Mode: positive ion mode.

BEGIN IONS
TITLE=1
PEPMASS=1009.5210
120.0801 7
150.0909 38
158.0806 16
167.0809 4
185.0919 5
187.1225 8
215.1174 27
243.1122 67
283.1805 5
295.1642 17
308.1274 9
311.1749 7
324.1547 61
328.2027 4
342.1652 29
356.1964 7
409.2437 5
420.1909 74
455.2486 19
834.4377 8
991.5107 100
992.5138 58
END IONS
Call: Losses from the precursor: H2O to 991.5107. Low-mass fragments fit 120.0801 C8H10N+. Elutes at 510 s.

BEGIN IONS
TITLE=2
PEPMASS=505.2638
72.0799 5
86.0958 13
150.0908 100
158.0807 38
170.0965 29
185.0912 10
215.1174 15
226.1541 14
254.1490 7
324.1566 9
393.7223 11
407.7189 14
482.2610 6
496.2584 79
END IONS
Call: Low-mass fragments fit 170.0965 C12H12N+, 86.0958 C5H12N+. Elutes at 510 s.

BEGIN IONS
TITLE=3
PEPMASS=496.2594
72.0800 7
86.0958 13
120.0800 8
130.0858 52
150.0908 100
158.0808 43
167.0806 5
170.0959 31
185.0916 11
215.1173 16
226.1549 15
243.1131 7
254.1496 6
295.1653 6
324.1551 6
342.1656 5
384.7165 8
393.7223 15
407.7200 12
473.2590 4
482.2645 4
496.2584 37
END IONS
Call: Low-mass fragments fit 170.0959 C12H12N+, 120.0800 C8H10N+, 86.0958 C5H12N+, 72.0800 C4H10N+. Elutes at 511 s.

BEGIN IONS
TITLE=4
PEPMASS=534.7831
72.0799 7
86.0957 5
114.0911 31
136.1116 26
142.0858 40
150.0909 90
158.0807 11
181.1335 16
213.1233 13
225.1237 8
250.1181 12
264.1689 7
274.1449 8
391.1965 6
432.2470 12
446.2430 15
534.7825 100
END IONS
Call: Low-mass fragments fit 136.1116 C9H14N+, 114.0911 C6H12NO+, 86.0957 C5H12N+, 72.0799 C4H10N+. Elutes at 511 s.

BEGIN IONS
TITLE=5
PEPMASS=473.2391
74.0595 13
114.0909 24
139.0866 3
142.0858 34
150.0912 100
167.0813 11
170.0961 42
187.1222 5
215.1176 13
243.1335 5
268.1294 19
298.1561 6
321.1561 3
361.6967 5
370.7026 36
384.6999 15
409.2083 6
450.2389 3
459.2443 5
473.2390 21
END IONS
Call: Low-mass fragments fit 170.0961 C12H12N+, 167.0813 C8H11N2O2+, 150.0912 C9H12NO+, 74.0595 C3H8NO+. Elutes at 515 s.

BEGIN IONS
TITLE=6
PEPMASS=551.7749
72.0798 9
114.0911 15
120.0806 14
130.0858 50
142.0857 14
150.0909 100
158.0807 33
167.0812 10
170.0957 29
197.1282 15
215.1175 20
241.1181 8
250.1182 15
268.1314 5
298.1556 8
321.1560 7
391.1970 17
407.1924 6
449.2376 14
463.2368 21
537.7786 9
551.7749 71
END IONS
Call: Low-mass fragments fit 170.0957 C12H12N+, 120.0806 C8H10N+, 114.0911 C6H12NO+, 72.0798 C4H10N+. Elutes at 516 s.

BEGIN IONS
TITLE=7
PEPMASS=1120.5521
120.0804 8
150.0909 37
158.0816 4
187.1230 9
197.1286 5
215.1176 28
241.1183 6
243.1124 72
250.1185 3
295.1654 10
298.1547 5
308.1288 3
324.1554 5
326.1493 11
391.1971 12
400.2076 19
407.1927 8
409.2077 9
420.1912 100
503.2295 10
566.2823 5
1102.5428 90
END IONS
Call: Losses from the precursor: H2O to 1102.5428. Low-mass fragments fit 120.0804 C8H10N+. Elutes at 517 s.

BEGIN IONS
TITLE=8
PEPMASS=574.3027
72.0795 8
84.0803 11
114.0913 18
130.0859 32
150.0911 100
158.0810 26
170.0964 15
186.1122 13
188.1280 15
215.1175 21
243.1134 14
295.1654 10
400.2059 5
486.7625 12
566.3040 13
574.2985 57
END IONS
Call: Low-mass fragments fit 170.0964 C12H12N+, 158.0810 C7H12NO3+, 150.0911 C9H12NO+, 114.0913 C6H12NO+, 84.0803 C5H10N+. Elutes at 519 s.

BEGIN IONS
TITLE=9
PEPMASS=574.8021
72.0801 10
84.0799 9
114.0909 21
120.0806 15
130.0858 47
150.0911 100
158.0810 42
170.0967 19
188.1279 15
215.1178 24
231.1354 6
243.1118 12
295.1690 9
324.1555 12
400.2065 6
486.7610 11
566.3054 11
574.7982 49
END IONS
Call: Low-mass fragments fit 170.0967 C12H12N+, 158.0810 C7H12NO3+, 150.0911 C9H12NO+, 120.0806 C8H10N+, 84.0799 C5H10N+, 72.0801 C4H10N+. Elutes at 521 s.

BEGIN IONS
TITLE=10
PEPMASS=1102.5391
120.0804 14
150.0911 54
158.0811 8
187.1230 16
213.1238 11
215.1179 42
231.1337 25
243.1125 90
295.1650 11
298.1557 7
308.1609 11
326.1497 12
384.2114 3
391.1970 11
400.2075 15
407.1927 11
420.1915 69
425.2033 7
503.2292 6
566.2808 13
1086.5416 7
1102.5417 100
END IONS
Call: Low-mass fragments fit 158.0811 C7H12NO3+, 150.0911 C9H12NO+, 120.0804 C8H10N+. Elutes at 523 s.

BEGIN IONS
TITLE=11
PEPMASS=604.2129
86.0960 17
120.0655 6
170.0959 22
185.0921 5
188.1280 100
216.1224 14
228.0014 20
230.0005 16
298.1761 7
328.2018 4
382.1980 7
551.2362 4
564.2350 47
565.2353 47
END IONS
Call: Low-mass fragments fit 170.0959 C12H12N+, 120.0655 C4H10NO3+, 86.0960 C5H12N+. Elutes at 526 s.

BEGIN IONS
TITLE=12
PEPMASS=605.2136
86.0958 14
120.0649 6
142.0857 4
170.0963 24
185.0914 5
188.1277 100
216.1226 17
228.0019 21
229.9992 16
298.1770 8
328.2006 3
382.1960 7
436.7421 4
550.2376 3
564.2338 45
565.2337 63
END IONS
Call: Low-mass fragments fit 170.0963 C12H12N+, 120.0649 C4H10NO3+, 86.0958 C5H12N+. Elutes at 528 s.

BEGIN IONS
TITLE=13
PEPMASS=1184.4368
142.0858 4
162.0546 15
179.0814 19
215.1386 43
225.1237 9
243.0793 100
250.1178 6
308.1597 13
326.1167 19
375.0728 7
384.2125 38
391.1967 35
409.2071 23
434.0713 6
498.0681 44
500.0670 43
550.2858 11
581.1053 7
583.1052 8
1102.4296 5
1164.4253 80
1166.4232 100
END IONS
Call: Losses from the precursor: H2O to 1166.4232, HF to 1164.4253. Elutes at 530 s.

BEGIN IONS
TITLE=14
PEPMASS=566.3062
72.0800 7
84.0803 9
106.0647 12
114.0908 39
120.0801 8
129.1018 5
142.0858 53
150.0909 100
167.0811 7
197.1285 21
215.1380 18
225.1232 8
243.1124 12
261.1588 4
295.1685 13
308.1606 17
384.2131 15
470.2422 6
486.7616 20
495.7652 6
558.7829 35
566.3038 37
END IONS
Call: Low-mass fragments fit 120.0801 C8H10N+, 106.0647 C7H8N+, 84.0803 C5H10N+, 72.0800 C4H10N+. Elutes at 532 s.

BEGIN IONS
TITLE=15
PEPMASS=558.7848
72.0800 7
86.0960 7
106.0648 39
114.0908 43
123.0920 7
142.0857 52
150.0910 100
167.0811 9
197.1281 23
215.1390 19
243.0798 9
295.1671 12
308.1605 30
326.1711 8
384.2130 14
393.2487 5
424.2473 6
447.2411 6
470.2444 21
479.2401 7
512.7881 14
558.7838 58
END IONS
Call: Low-mass fragments fit 150.0910 C9H12NO+, 123.0920 C7H11N2+, 106.0648 C7H8N+, 86.0960 C5H12N+, 72.0800 C4H10N+. Elutes at 534 s.

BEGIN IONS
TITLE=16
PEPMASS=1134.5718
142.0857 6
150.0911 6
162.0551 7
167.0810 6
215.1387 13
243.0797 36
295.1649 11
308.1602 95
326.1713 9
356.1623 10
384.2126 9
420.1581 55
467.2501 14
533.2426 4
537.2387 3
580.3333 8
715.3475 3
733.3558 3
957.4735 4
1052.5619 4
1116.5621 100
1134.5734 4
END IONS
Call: Losses from the precursor: H2O to 1116.5621. Low-mass fragments fit 150.0911 C9H12NO+. Elutes at 534 s.

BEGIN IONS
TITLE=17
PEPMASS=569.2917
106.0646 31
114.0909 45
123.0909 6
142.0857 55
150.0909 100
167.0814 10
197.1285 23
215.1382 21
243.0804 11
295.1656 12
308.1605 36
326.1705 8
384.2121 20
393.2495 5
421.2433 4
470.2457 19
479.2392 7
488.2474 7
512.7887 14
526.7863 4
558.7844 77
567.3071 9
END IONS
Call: Low-mass fragments fit 123.0909 C7H11N2+, 106.0646 C7H8N+. Elutes at 535 s.

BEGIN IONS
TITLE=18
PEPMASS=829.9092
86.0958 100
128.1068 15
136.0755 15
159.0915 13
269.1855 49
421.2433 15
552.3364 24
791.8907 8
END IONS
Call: Low-mass fragments fit 159.0915 C10H11N2+, 136.0755 C8H10NO+, 128.1068 C7H14NO+, 86.0958 C5H12N+. Elutes at 541 s.

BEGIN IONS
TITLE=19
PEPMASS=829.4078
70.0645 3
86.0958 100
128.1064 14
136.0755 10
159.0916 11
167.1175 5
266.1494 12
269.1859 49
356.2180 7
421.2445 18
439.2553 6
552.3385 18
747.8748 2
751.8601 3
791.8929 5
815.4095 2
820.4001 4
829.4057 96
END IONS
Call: Low-mass fragments fit 159.0916 C10H11N2+, 136.0755 C8H10NO+, 86.0958 C5H12N+. Elutes at 542 s.

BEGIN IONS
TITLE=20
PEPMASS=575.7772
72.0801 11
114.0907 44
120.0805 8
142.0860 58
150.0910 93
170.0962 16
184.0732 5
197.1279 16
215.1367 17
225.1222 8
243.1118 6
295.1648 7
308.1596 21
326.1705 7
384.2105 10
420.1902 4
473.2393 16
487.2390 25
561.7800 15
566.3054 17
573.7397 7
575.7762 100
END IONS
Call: Low-mass fragments fit 170.0962 C12H12N+, 150.0910 C9H12NO+, 142.0860 C7H12NO2+, 120.0805 C8H10N+, 72.0801 C4H10N+. Elutes at 546 s.

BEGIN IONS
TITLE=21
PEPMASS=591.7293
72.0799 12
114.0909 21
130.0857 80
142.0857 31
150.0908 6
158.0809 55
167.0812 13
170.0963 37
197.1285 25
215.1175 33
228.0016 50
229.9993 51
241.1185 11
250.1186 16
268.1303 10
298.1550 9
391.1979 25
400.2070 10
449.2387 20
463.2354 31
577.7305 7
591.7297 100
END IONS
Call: Low-mass fragments fit 170.0963 C12H12N+, 167.0812 C8H11N2O2+, 158.0809 C7H12NO3+, 72.0799 C4H10N+. Elutes at 550 s.

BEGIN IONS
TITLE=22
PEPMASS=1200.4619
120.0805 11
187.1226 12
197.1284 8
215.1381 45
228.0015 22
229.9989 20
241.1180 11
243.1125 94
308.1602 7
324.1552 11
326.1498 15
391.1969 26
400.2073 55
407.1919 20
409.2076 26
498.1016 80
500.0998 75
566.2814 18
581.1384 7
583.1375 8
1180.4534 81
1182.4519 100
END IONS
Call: Losses from the precursor: H2O to 1182.4519, HF to 1180.4534. Low-mass fragments fit 120.0805 C8H10N+. Elutes at 551 s.

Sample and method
Organism: Dichothrix
Instrument: impact II
Preparation in this study: Organic extracts (MeOH; BuOH and EtOAc fractions of Dichothrix) analyzed by LC-MS/MS on a Bruker impact II.
Extract: butanol
Study: Sea Urchin Feeding studies
